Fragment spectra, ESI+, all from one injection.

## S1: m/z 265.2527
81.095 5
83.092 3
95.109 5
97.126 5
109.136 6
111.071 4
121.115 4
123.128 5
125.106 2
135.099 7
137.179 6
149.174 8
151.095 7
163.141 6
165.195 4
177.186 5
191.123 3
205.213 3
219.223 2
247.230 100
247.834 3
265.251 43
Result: Tentative composition C18H33O+. A better scan would help confirm this. Some main peaks are unassigned, so the spectrum may be mixed. tR 9.7 min.

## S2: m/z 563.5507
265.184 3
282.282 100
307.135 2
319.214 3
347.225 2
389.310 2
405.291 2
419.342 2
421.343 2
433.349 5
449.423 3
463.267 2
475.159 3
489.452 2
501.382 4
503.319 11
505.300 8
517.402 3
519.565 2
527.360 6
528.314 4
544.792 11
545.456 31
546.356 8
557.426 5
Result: Tentative composition C36H71N2O2+. A better scan would help confirm this. tR 9.7 min.

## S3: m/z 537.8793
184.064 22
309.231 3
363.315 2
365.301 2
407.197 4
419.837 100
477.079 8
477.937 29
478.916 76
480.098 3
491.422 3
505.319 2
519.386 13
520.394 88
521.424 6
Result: Reads as inorganic or metal-containing ion. A better scan would help confirm this. (p = 0.78). tR 9.8 min.

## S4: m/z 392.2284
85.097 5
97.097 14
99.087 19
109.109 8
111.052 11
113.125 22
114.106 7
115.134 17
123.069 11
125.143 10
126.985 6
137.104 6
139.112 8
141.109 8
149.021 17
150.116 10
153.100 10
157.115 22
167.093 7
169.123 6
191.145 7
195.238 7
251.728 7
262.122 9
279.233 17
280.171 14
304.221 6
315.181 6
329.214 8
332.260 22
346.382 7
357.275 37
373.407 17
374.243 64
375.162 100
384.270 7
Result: By mass alone: 169.123 C10H17O2+. Formula: undetermined. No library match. tR 9.9 min.

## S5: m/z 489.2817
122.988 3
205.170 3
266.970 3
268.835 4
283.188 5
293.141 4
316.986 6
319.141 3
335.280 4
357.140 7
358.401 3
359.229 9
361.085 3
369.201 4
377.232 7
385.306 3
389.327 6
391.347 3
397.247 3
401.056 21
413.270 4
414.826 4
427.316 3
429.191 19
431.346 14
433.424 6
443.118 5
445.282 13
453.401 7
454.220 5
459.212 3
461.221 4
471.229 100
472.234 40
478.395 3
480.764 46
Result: Tentative composition C26H42NaO7+. A better scan would help confirm this. tR 9.9 min.

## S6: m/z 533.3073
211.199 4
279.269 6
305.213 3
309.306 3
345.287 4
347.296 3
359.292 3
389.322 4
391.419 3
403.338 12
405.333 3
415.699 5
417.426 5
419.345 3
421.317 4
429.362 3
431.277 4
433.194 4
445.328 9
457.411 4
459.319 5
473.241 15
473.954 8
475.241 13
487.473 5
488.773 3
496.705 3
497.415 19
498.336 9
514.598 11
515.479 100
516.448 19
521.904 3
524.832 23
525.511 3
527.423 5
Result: Tentative composition C28H46NaO8+. A better scan would help confirm this. tR 10.0 min.

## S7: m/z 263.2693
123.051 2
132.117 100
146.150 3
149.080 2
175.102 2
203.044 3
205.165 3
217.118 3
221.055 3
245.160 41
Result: Tentative composition C14H35N2O2+. A better scan would help confirm this. Some main peaks are unassigned, so the spectrum may be mixed. tR 10.0 min.

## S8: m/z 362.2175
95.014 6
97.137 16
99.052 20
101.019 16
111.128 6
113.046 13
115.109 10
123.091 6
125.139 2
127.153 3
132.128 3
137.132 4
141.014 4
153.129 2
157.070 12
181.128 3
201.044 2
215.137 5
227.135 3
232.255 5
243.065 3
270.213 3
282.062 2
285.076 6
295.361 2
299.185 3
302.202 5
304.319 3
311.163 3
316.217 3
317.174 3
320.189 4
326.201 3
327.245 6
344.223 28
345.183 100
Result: Ion formula C17H32NO7+; adduct and structure open. A better scan would help confirm this. tR 10.0 min.

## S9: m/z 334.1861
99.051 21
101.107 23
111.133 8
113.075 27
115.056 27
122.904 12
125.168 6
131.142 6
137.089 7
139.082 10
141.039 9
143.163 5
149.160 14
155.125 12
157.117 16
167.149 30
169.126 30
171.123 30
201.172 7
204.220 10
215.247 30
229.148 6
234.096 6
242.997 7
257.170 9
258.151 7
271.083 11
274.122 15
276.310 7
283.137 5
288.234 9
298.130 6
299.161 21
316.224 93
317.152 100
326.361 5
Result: Ion formula C15H28NO7+; adduct and structure open. A better scan would help confirm this. tR 10.0 min.

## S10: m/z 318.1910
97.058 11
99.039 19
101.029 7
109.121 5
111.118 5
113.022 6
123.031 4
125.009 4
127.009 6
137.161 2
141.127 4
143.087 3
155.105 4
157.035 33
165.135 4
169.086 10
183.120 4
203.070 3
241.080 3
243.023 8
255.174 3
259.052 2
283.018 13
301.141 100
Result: Ion formula C15H28NO6+; adduct and structure open. A better scan would help confirm this. Some main peaks are unassigned, so the spectrum may be mixed. tR 10.0 min.

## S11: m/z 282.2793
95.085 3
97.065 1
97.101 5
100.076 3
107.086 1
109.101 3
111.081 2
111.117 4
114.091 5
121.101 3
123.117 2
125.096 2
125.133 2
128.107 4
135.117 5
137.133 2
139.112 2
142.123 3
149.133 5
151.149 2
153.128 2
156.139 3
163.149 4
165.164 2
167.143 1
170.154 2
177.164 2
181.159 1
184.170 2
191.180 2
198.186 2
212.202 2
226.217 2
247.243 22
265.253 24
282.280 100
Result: Tentatively the lipid FA 18:1 amide (C18H35NO, [M+H]+). (p = 0.61). tR 10.1 min.
Peaks: 95.085: C7H11+; 97.065: C6H9O+; 97.101: C7H13+; 100.076: C5H10NO+; 107.086: C8H11+; 109.101: C8H13+; 111.081: C7H11O+; 111.117: C8H15+; 114.091: C6H12NO+; 121.101: C9H13+; 123.117: C9H15+; 125.096: C8H13O+; 125.133: C9H17+; 128.107: C7H14NO+; 135.117: C10H15+; 137.133: C10H17+; 139.112: C9H15O+; 142.123: C8H16NO+; 149.133: C11H17+; 151.149: C11H19+; 153.128: C10H17O+; 156.139: C9H18NO+; 165.164: C12H21+; 167.143: C11H19O+; 170.154: C10H20NO+; 181.159: C12H21O+; 184.170: C11H22NO+ loss of C7H14; 198.186: C12H24NO+ loss of C6H12; 212.202: C13H26NO+ loss of C5H10; 226.217: C14H28NO+ loss of C4H8; 247.243: C18H31+ loss of H2O + NH3; 265.253: C18H33O+ loss of NH3; 282.280: precursor

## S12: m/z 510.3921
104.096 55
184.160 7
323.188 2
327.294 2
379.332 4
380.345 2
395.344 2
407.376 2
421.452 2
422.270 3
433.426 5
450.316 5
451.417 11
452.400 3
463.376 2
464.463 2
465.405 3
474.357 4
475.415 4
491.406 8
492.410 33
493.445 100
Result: Tentative composition C26H57NO6P+. tR 10.1 min.

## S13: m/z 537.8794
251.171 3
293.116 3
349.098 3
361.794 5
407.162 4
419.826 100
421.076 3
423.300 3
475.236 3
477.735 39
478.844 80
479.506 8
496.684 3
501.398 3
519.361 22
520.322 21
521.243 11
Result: Reads as inorganic or metal-containing ion. A better scan would help confirm this. (p = 0.78). tR 10.4 min.

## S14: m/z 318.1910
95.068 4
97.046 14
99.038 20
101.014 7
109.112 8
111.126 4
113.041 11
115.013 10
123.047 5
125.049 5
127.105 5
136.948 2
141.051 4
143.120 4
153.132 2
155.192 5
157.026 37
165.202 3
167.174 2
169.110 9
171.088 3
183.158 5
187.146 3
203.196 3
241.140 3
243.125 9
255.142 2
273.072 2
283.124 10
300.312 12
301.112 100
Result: Ion formula C15H28NO6+; adduct and structure open. A better scan would help confirm this. Some main peaks are unassigned, so the spectrum may be mixed. tR 10.4 min.

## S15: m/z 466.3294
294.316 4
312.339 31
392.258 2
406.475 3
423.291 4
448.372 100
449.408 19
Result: Ion formula C23H49NO6P+; adduct and structure open. A better scan would help confirm this. Some main peaks are unassigned, so the spectrum may be mixed. tR 10.5 min.

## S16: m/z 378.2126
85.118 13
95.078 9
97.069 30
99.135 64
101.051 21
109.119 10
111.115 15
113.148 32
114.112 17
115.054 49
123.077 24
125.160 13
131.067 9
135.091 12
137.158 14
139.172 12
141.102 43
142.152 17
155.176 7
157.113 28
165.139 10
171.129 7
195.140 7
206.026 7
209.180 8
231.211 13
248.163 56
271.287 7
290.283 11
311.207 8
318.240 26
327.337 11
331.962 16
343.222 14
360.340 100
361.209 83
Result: By mass alone: 165.139 C10H17N2+, 141.102 C7H13N2O+, 135.091 C8H11N2+, 115.054 C9H7+. Formula: undetermined. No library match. tR 10.5 min.

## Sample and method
Source: Homo sapiens
MS platform: LTQ Velos ETD
Method: LC-MS/MS lipidomics positive mode
Material: blood plasma
Clinical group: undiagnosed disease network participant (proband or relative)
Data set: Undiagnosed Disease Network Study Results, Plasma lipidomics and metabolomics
